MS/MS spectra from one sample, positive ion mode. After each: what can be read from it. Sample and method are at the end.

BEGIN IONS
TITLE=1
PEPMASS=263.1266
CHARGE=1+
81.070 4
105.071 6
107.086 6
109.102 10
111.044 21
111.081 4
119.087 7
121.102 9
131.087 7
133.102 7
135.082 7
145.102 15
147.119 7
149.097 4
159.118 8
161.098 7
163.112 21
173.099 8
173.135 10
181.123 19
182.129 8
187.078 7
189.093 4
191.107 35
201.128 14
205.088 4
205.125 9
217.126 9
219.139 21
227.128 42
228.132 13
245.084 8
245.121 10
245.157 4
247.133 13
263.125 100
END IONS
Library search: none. No formula scored well. Low-mass fragments fit 163.112 C11H15O+, 145.102 C11H13+, 111.044 C6H7O2+, 107.086 C8H11+, 105.071 C8H9+, 81.070 C6H9+. Eluted at 3.0 min.

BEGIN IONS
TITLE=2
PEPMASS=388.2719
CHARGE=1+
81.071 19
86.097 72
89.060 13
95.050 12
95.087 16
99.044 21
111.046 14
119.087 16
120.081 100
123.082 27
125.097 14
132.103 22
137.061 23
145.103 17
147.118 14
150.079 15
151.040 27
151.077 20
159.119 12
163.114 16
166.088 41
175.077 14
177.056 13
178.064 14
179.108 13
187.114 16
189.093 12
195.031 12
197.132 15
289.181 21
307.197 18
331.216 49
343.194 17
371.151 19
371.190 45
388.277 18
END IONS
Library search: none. No formula scored well. Low-mass fragments fit 137.061 C8H9O2+, 125.097 C8H13O+, 120.081 C8H10N+, 99.044 C5H7O2+, 95.050 C6H7O+, 89.060 C4H9O2+, 86.097 C5H12N+, 81.071 C6H9+. Possible markers: 120.081 (phenylalanine immonium), 86.097 (leucine or isoleucine immonium). Eluted at 3.0 min.

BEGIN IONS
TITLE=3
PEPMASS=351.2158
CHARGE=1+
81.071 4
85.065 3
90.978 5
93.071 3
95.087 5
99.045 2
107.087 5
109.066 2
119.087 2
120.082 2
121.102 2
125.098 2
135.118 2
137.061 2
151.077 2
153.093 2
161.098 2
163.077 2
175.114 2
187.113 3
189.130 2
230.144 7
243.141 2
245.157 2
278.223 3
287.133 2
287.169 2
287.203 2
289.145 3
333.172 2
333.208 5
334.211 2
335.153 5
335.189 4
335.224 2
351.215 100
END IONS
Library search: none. No formula scored well. Low-mass fragments fit 121.102 C9H13+, 119.087 C9H11+, 109.066 C7H9O+, 99.045 C5H7O2+, 93.071 C7H9+, 85.065 C5H9O+, 81.071 C6H9+. Eluted at 3.0 min.

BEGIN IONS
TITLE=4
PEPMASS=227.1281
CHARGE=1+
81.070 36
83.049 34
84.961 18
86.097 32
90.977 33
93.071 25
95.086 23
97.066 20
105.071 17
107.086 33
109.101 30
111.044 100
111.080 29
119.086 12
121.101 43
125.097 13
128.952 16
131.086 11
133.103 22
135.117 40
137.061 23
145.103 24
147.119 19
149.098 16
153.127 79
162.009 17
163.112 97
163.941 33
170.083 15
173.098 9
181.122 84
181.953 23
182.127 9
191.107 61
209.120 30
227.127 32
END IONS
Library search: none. No formula scored well. Losses from the precursor: 2 H2O to 191.107, CH2O2 to 181.122, CH2O2 + H2O to 163.112, C2H2O3 to 153.127. Low-mass fragments fit 135.117 C10H15+, 125.097 C8H13O+, 121.101 C9H13+, 119.086 C9H11+, 109.101 C8H13+, 107.086 C8H11+, 97.066 C6H9O+, 95.086 C7H11+, 93.071 C7H9+, 86.097 C5H12N+, 83.049 C5H7O+, 81.070 C6H9+. Possible markers: 86.097 (leucine or isoleucine immonium). Eluted at 3.0 min.

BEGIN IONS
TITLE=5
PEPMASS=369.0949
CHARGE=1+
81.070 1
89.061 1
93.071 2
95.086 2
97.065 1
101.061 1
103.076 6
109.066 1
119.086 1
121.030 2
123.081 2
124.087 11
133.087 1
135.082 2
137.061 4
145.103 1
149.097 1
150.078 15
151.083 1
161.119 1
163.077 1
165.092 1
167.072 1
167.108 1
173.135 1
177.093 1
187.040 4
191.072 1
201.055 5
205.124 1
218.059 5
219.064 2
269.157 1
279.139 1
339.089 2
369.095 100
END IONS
Composition C18H18NaO7+; not identified further. Another ion of the same compound would help confirm this. Eluted at 3.0 min.

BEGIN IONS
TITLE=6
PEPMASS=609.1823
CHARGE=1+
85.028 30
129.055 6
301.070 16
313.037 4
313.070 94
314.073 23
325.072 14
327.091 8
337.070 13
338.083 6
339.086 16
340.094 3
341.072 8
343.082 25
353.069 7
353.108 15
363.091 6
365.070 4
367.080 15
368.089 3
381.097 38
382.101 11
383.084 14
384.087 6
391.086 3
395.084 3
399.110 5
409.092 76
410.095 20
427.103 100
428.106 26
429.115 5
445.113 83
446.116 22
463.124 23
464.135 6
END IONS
Tentatively COc1cc2oc(-c3ccc(O)c(O)c3)cc(=O)c2c(O)c1C1OC(CO)C(O)C(O)C1OC1OC(C)C(O)C(O)C1O or a related isomer (C28H32O15, [M+H]+). Estimated probability 0.51. Eluted at 3.0 min.
Assigned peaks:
  85.028: C4H5O2+
  129.055: C6H9O3+
  301.070: C16H13O6+
  313.070: C17H13O6+
  325.072: C18H13O6+
  327.091: C11H19O11+
  337.070: C19H13O6+
  339.086: C19H15O6+
  341.072: C11H17O12+
  343.082: C18H15O7+
  353.108: C13H21O11+
  363.091: C14H19O11+
  367.080: C20H15O7+
  381.097: C21H17O7+
  383.084: C13H19O13+
  399.110: C21H19O8+
  427.103: C22H19O9+
  445.113: C22H21O10+
  463.124: C22H23O11+

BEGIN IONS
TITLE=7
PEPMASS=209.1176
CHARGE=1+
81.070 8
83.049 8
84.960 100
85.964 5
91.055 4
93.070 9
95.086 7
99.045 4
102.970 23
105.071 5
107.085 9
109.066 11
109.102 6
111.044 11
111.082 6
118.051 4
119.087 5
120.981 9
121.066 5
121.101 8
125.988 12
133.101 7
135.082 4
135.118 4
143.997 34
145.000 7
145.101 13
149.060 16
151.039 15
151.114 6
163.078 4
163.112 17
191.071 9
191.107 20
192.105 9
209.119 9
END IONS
Composition C12H17O3+; not identified further. A better scan would help confirm this. Much of the strong signal is not assigned to this ion. Eluted at 3.0 min.

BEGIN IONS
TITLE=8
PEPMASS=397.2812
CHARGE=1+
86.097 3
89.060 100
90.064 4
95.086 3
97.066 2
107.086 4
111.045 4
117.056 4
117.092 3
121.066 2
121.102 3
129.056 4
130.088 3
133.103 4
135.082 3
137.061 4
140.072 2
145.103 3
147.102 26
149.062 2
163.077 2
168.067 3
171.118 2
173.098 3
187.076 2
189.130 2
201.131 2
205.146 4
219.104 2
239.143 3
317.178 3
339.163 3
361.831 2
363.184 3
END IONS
Ion formula probably C19H41O8+. Another ion of the same compound would help confirm this. Estimated probability 0.82. Eluted at 3.0 min.
Assigned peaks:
  89.060: C4H9O2+
  107.086: C8H11+
  147.102: C7H15O3+

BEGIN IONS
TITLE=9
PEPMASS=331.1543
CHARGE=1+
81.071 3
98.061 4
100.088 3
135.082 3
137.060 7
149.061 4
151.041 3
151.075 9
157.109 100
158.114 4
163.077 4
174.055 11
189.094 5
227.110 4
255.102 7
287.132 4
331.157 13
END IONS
Composition C19H23O5+; not identified further. A better scan would help confirm this. Much of the strong signal is not assigned to this ion. Eluted at 3.0 min.

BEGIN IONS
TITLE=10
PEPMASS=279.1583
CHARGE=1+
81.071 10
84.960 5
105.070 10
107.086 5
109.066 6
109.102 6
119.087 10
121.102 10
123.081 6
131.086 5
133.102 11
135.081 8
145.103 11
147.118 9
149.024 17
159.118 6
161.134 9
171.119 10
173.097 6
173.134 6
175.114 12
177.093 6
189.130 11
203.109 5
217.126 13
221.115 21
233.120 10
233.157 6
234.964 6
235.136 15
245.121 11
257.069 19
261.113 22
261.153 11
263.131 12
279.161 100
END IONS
Composition C16H23O4+; not identified further. A better scan would help confirm this. Eluted at 3.0 min.

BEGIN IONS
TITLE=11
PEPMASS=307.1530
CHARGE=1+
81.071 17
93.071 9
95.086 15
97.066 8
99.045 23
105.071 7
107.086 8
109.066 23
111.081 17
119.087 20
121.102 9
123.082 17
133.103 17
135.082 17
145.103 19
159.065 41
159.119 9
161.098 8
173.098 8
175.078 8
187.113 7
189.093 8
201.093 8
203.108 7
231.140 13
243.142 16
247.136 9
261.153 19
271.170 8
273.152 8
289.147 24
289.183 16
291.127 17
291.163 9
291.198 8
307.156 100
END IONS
Ion formula probably C17H23O5+. A better scan would help confirm this. Eluted at 3.1 min.

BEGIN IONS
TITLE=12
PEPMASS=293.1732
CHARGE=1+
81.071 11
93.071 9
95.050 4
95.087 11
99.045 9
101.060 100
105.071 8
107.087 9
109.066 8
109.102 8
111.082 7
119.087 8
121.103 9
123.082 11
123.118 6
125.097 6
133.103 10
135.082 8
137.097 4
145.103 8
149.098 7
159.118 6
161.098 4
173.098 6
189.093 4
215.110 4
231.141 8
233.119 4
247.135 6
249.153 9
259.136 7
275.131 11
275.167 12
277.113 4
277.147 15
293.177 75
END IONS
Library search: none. No formula scored well. Low-mass fragments fit 125.097 C8H13O+, 123.118 C9H15+, 99.045 C5H7O2+, 81.071 C6H9+. Eluted at 3.1 min.

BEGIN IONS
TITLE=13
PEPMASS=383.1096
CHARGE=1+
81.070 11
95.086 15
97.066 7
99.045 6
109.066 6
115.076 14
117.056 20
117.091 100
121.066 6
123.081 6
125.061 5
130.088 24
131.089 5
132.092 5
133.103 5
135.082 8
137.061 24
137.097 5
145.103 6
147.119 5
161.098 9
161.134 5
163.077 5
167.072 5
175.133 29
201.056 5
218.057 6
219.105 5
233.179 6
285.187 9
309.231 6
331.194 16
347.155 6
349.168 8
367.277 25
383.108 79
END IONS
Ion C19H20NaO7+, likely [M+Na]+ of C19H20O7; structure open. A better scan would help confirm this. Estimated probability 0.74. Eluted at 3.1 min.
Candidates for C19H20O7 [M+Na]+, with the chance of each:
  22% Barbatic acid, COc1cc(C)c(C(=O)Oc2cc(C)c(C(=O)O)c(O)c2C)c(O)c1C
  78% none of these
Assigned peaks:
  81.070: C6H9+
  95.086: C7H11+
  97.066: C6H9O+
  99.045: C5H7O2+
  109.066: C7H9O+
  115.076: C6H11O2+
  117.091: C6H13O2+
  121.066: C8H9O+
  123.081: C8H11O+
  201.056: C12H9O3+
  383.108: C19H20NaO7+ (precursor)

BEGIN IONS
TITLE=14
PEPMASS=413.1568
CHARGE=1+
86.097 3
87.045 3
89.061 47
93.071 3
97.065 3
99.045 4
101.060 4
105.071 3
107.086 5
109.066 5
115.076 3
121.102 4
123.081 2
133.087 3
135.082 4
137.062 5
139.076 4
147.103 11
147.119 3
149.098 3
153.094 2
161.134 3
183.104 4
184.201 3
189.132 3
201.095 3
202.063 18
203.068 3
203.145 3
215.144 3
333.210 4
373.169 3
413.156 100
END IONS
Ion formula probably C21H26NaO7+. Estimated probability 0.60. Eluted at 3.1 min.
Assigned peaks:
  87.045: C4H7O2+
  89.061: C4H9O2+
  93.071: C7H9+
  97.065: C6H9O+
  99.045: C5H7O2+
  101.060: C5H9O2+
  107.086: C8H11+
  109.066: C7H9O+
  115.076: C6H11O2+
  121.102: C9H13+
  123.081: C8H11O+
  139.076: C8H11O2+
  202.063: C12H10O3+•
  215.144: C15H19O+
  413.156: C21H26NaO7+ (precursor)

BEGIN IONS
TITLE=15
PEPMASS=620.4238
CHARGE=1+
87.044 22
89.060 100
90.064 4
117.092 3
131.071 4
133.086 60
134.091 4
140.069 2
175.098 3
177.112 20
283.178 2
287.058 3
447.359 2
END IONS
Ion formula probably C28H62NO13+. Estimated probability 0.51. Eluted at 3.1 min.
Assigned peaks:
  87.044: C4H7O2+
  89.060: C4H9O2+
  133.086: C6H13O3+
  177.112: C8H17O4+

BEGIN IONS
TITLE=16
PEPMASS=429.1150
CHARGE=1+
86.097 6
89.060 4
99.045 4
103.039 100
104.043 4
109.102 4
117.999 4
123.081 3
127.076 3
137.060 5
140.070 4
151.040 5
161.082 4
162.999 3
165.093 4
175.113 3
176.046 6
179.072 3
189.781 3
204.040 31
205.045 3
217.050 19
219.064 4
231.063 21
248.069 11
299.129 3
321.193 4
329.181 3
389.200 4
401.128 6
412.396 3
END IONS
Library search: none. No formula scored well. Low-mass fragments fit 137.060 C8H9O2+, 103.039 C4H7O3+, 86.097 C5H12N+. Eluted at 3.1 min.

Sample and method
Sample origin: Zea mays with Bacillus subtilis
Acquired on: Q-Exactive
Preparation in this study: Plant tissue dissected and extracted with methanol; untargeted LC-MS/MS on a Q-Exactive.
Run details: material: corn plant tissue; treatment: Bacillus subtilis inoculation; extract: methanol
Dataset: Corn-Bacillus Interaction V
